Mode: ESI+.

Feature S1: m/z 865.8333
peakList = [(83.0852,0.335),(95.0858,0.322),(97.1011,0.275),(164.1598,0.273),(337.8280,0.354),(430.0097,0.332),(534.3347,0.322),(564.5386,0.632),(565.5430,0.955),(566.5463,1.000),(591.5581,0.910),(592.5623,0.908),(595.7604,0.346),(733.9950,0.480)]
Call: Ion formula probably C54H109N2O5+. This ion alone may not settle the call.

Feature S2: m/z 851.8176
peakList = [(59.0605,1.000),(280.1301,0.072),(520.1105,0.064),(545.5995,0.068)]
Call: Ion formula probably C53H107N2O5+. This ion alone may not settle the call.
Assigned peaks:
  59.0605 = C2H7N2+
  545.5995 = C39H77+

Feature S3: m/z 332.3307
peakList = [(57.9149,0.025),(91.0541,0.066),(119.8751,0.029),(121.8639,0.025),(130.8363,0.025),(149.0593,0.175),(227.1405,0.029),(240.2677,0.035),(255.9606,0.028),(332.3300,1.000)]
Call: Ion formula C23H42N+; adduct and structure open.

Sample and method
Source: Homo sapiens
Instrument: Thermo Q Exactive Orbitrap
Material: prostate cancer cells
Extract: butanol-methanol 1:1
Strain: CWR22res
Genotype: THEM6 overexpression
Sample metadata: chromatography: Reversed phase; Acquity CSH C18 (100 x 2.1mm, 1.7um); condition: CWR22res_T6_OE
Dataset: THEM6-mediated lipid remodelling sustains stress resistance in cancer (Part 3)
